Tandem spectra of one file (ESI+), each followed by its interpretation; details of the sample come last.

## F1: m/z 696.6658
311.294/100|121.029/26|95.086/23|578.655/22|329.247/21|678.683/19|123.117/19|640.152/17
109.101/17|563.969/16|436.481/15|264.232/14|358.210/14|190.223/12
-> Fragments: 329.247 C22H33O2+, 311.294 C20H39O2+, 121.029 C7H5O2+, 95.086 C7H11+. Ion formula probably C47H86NO2+. Retention time: 74.0 min.

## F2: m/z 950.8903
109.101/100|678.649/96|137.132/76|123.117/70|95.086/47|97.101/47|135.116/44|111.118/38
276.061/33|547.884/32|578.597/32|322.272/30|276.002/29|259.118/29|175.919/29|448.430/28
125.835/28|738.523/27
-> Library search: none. No formula scored well. Small ions: 137.132 C10H17+, 135.116 C10H15+, 123.117 C9H15+, 111.118 C8H15+, 109.101 C8H13+, 97.101 C7H13+, 95.086 C7H11+. Retention time: 74.1 min.

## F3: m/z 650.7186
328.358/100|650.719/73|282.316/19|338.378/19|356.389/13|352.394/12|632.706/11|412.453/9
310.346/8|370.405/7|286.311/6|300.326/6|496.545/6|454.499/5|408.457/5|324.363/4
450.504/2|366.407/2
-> Fragment formulas: 338.378 C23H48N+, 328.358 C21H46NO+, 282.316 C19H40N+. Ion formula probably C44H92NO+. Retention time: 74.2 min.

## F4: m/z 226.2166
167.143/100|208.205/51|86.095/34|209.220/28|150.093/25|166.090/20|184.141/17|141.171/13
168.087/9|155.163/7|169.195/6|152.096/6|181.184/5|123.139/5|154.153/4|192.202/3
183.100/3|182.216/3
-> Peaks explained: 169.195 C12H25+, 167.143 C11H19O+. Composition C14H28NO+; not identified further. Retention time: 74.3 min.

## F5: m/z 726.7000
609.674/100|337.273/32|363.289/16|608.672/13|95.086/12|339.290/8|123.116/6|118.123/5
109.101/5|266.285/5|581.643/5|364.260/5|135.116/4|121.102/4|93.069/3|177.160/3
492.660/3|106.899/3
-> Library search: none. No formula scored well. Small ions: 123.116 C9H15+, 95.086 C7H11+. Retention time: 74.4 min.

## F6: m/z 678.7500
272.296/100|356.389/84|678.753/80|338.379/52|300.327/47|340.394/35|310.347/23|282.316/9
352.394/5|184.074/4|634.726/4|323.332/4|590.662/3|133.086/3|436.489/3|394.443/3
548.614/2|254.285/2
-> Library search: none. Formula candidates: C46H96NO+, score 0.58. Assuming C46H96NO+: fragment formulas: 356.389 C23H50NO+, 272.296 C17H38NO+. Retention time: 74.4 min.

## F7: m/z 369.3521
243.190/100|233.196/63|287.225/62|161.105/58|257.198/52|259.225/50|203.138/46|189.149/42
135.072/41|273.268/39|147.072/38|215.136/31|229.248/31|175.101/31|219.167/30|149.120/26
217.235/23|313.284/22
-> Composition C27H45+; not identified further. This scan alone may not settle the call. Some main peaks are unassigned, so the spectrum may be mixed. Retention time: 74.4 min.

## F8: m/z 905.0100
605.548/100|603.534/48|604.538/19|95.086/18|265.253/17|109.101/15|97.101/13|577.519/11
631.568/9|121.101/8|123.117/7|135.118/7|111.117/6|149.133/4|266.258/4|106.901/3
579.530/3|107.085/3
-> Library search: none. No formula scored well. Small ions: 135.118 C10H15+, 123.117 C9H15+, 121.101 C9H13+, 111.117 C8H15+, 109.101 C8H13+, 97.101 C7H13+, 95.086 C7H11+. Retention time: 74.4 min.

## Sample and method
Sample origin: Homo sapiens
MS platform: LTQ Orbitrap Velos
Sample: material: primary human airway epithelial cells; method: lipidomics, positive mode, LC-MS/MS, LTQ Orbitrap Velos; time: 48 h; treatment: icMERS-CoV infection; extract: MPLEx chloroform/methanol, lipid phase
Title: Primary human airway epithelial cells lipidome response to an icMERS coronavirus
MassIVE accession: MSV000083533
